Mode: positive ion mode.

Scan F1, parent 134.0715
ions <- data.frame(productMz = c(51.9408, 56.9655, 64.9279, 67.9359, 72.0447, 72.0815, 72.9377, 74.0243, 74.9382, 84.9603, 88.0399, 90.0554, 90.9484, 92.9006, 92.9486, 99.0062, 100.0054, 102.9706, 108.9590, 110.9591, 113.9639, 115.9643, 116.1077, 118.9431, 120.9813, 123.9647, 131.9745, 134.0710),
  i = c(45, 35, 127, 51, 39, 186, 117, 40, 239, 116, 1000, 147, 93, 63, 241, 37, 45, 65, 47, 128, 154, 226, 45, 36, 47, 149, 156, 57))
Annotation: No formula scored well. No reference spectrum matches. RT = 13 s

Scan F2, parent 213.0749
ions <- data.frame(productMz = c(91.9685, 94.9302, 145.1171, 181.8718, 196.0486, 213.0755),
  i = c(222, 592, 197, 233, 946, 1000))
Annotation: Ion formula C6H14KN4O2+; adduct and structure open. Another ion of the same compound would help confirm this. RT = 14 s

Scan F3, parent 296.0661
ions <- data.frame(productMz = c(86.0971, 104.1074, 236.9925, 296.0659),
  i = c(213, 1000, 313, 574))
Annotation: [M+K]+ of C8H20NO6P, probably Glycero-3-phosphocholine, C[N+](C)(C)CCOP(=O)([O-])OCC(O)CO. Likely class: Glycerophospholipids. RT = 14 s.
Structure candidates for C8H20NO6P [M+K]+, most likely first: Glycero-3-phosphocholine, C[N+](C)(C)CCOP(=O)([O-])OCC(O)CO 0.87 | other 0.13
Peak assignments: 296.0659 C8H20KNO6P+ (precursor) | 236.9925 C5H11KO6P+ loss of C3H9N | 104.1074 C5H14NO+ choline | 86.0971 C5H12N+

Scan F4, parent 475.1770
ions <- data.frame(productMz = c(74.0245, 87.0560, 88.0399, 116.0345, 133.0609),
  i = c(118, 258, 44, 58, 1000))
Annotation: Small ions: 116.0345 C4H6NO3+, 87.0560 C3H7N2O+, 74.0245 C2H4NO2+. Formula candidates: C16H31N2O14+ 0.27. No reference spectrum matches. RT = 15 s

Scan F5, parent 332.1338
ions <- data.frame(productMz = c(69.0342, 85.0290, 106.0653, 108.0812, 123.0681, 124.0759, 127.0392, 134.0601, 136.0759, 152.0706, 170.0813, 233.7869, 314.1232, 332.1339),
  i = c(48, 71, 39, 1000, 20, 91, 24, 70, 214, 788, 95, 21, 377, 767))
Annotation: [M+H]+ of C14H21NO8; a weak lead is Pyridoxine + O-Hex, Cc1ncc(COC2OC(CO)C(O)C(O)C2O)c(CO)c1O or something close to it. Likely class: Pyridines and derivatives. RT = 17 s.
Structure candidates for C14H21NO8 [M+H]+, most likely first: Pyridoxine + O-Hex, Cc1ncc(COC2OC(CO)C(O)C(O)C2O)c(CO)c1O 0.24 | Cc1ncc(COCC2OC(O)C(O)C(O)C2O)c(CO)c1O 0.06 | Cc1ncc(COC2(CO)OC(CO)C(O)C2O)c(CO)c1O 0.04 | other 0.66
Peak assignments: 332.1339 C14H22NO8+ (precursor) | 314.1232 C14H20NO7+ loss of H2O | 170.0813 C8H12NO3+ | 152.0706 C8H10NO2+ | 136.0759 C8H10NO+ | 134.0601 C8H8NO+ | 124.0759 C7H10NO+ | 108.0812 C7H10N+ | 85.0290 C4H5O2+ | 69.0342 C4H5O+

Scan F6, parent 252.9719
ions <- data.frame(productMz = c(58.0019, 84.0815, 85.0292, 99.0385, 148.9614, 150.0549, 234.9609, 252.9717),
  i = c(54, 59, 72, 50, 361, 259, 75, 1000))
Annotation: Neutral losses: H2O to 234.9609. No formula scored well. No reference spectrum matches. RT = 18 s

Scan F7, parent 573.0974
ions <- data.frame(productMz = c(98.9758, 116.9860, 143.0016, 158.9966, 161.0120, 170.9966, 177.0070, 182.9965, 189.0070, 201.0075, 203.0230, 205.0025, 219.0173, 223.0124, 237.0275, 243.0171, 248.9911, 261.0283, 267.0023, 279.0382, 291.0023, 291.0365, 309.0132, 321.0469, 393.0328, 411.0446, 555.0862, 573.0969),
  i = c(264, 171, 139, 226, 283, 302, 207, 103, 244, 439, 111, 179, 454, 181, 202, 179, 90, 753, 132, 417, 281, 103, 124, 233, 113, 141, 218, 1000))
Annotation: Neutral losses: H2O to 555.0862, C6H10O5 to 411.0446, C6H12O6 to 393.0328, C12H20O10 to 248.9911. No formula scored well. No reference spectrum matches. RT = 19 s

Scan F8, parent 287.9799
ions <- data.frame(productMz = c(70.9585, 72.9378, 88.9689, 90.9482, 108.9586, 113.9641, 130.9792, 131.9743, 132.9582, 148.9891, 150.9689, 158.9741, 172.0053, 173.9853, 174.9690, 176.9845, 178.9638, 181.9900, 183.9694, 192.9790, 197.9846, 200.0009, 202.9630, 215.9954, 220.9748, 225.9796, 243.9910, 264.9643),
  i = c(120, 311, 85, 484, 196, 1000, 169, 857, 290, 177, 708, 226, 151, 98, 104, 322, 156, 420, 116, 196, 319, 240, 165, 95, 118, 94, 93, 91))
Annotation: Likely inorganic or metal-containing ion. RT = 19 s

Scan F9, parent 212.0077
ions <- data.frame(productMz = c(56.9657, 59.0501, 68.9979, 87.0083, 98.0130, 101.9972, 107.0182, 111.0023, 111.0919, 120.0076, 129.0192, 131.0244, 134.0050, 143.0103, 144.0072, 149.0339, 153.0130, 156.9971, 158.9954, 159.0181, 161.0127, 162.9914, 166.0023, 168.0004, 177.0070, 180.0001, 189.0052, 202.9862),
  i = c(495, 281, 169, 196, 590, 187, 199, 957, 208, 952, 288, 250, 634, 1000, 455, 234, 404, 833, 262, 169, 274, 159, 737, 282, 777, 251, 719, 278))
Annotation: Neutral losses: CH2O2 to 166.0023. No formula scored well. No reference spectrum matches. RT = 19 s

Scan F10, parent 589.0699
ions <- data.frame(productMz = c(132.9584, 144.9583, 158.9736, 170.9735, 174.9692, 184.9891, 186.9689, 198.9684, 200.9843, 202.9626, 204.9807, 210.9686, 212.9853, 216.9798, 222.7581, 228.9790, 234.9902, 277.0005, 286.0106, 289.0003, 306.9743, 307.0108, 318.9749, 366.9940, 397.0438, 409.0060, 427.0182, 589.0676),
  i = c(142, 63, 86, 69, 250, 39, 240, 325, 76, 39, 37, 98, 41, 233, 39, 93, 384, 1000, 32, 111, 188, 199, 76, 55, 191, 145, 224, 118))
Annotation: Neutral losses: C6H10O5 to 427.0182, C6H12O6 to 409.0060. Formula candidates: C17H28NaO17P2+ 0.10. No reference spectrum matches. RT = 19 s

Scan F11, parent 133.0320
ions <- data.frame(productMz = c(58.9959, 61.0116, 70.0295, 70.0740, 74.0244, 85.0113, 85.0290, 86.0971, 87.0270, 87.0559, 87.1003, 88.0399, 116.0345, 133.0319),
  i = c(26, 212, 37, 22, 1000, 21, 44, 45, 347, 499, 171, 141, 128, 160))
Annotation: Ion formula C5H9O2S+; adduct and structure open. A better scan would help confirm this. Some main peaks are unassigned, so the spectrum may be mixed. RT = 20 s

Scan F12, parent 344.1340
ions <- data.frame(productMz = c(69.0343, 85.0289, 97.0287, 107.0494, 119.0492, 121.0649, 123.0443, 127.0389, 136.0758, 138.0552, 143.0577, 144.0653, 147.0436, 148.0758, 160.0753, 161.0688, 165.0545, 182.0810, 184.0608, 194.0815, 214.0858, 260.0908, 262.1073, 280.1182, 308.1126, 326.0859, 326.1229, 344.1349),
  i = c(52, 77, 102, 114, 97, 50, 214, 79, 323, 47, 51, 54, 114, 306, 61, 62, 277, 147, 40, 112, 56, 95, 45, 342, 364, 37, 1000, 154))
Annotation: [M+H]+ of C15H21NO8; probably N-Fructosyl tyrosine, O=C(O)C(Cc1ccc(O)cc1)NCC1(O)OC(CO)C(O)C1O or a near isomer. Likely class: Carboxylic acids and derivatives. RT = 20 s.
Structure candidates for C15H21NO8 [M+H]+, most likely first: N-(1-deoxy-fructopyranos-1-yl)-tyrosine betaine, O=C(O)C(Cc1ccc(O)cc1)NCC1(O)OCC(O)C(O)C1O 0.18 | N-Fructosyl tyrosine, O=C(O)C(Cc1ccc(O)cc1)NCC1(O)OC(CO)C(O)C1O 0.17 | O=C(O)C(Cc1ccc(O)cc1)NCC(=O)C(O)C(O)C(O)CO 0.03 | other 0.62
Peak assignments: 344.1349 C15H22NO8+ (precursor) | 326.1229 C15H20NO7+ loss of H2O | 308.1126 C15H18NO6+ loss of 2 H2O | 280.1182 C14H18NO5+ loss of CH2O2 + H2O | 262.1073 C14H16NO4+ loss of CH6O4 | 214.0858 C13H12NO2+ | 194.0815 C10H12NO3+ | 182.0810 C9H12NO3+ | 165.0545 C9H9O3+ | 160.0753 C10H10NO+ | 148.0758 C9H10NO+ | 147.0436 C9H7O2+ | 144.0653 C6H10NO3+ | 138.0552 C7H8NO2+ | 136.0758 C8H10NO+ | 127.0389 C6H7O3+ | 123.0443 C7H7O2+ | 121.0649 C8H9O+ | 119.0492 C8H7O+ | 107.0494 C7H7O+ | 97.0287 C5H5O2+ | 85.0289 C4H5O2+ | 69.0343 C4H5O+

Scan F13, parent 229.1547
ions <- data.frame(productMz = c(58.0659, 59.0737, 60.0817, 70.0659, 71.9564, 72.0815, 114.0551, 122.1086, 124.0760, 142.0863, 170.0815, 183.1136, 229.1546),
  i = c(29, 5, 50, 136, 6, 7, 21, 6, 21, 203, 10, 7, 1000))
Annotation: [M]+ of C11H21N2O3, probably Tmap, CC(C(=O)N1CCCC1C(=O)[O-])[N+](C)(C)C. Likely class: Carboxylic acids and derivatives. RT = 21 s.
Structure candidates for C11H20N2O3 [M]+, most likely first: Tmap, CC(C(=O)N1CCCC1C(=O)[O-])[N+](C)(C)C 0.70 | other 0.30
Peak assignments: 229.1546 C11H21N2O3+ (precursor) | 170.0815 C8H12NO3+ loss of C3H9N | 142.0863 C7H12NO2+ loss of C4H9NO | 124.0760 C7H10NO+ | 114.0551 C5H8NO2+ | 70.0659 C4H8N+ pyrrolinium (proline/pyrrolidine immonium) | 60.0817 C3H10N+ protonated trimethylamine | 58.0659 C3H8N+

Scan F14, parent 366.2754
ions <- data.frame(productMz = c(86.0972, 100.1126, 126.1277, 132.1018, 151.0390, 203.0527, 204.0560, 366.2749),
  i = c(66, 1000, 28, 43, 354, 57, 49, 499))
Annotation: C20H36N3O3+; most likely C20H35N3O3 as [M+H]+. No structure assigned. RT = 22 s.
Structure candidates for C20H35N3O3 [M+H]+, most likely first: COc1cc(C(=O)N(CCCCN(C)C)CCCCN(C)C)ccc1O (in silico) 0.20 | other 0.80
Peak assignments: 366.2749 C20H36N3O3+ (precursor) | 151.0390 C8H7O3+ | 132.1018 C6H14NO2+ | 100.1126 C6H14N+ | 86.0972 C5H12N+

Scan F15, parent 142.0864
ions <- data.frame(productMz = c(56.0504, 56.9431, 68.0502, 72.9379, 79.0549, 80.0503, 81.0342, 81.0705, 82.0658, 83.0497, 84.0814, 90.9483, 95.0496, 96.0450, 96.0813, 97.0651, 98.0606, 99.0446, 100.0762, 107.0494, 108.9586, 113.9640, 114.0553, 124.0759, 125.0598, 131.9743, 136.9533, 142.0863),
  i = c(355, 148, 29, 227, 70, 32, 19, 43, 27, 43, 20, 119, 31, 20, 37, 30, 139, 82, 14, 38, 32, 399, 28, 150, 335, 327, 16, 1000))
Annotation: Ion formula C7H12NO2+; adduct and structure open. May be an in-source fragment. RT = 22 s

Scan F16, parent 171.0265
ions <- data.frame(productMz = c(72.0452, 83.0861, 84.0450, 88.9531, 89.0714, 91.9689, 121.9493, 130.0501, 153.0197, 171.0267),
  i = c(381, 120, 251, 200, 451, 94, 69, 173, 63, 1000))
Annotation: No formula scored well. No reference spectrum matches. RT = 23 s

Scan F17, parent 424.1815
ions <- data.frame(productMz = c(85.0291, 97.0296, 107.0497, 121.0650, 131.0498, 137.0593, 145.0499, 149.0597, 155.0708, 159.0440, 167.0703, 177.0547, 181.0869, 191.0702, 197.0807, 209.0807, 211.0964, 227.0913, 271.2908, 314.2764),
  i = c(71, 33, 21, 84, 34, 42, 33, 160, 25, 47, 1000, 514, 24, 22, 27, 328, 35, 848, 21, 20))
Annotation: [M+NH4]+ of C17H26O11; a weak lead is COc1cc(C(O)C(CO)OC2OC(CO)C(O)C(O)C2O)cc(OC)c1O or something close to it. RT = 25 s.
Structure candidates for C17H26O11 [M+NH4]+, most likely first: COc1cc(C(O)C(O)CO)cc(OC)c1OC1OC(CO)C(O)C(O)C1O 0.15 | COc1cc(C(O)C(CO)OC2OC(CO)C(O)C(O)C2O)cc(OC)c1O 0.13 | COc1cc(C(OC2OC(CO)C(O)C(O)C2O)C(O)CO)cc(OC)c1O 0.12 | COc1cc(C(O)C(O)COC2OC(CO)C(O)C(O)C2O)cc(OC)c1O 0.03 | other 0.57
Peak assignments: 227.0913 C11H15O5+ | 209.0807 C11H13O4+ | 177.0547 C10H9O3+ | 167.0703 C9H11O3+ | 159.0440 C10H7O2+ | 149.0597 C9H9O2+ | 137.0593 C8H9O2+ | 121.0650 C8H9O+ | 85.0291 C4H5O2+

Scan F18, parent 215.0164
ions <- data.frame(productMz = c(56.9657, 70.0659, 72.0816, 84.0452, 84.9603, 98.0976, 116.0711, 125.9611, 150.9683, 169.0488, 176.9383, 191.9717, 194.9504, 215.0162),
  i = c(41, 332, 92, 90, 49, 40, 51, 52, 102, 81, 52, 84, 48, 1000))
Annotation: Likely inorganic or metal-containing ion. RT = 26 s

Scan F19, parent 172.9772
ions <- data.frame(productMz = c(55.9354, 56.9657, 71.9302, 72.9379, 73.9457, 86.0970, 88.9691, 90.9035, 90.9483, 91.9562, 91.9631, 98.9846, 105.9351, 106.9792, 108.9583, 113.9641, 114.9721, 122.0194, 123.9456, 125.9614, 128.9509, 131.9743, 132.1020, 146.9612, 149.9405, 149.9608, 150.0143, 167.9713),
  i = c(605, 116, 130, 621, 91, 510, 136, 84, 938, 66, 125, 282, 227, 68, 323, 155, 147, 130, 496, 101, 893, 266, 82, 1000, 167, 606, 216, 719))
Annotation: Likely inorganic or metal-containing ion. RT = 26 s

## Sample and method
Organism or sample type: Solanum tuberosum
Instrument: Orbitrap
Material: tuber skin (periderm)
Extract: methanol with 1% acetic acid
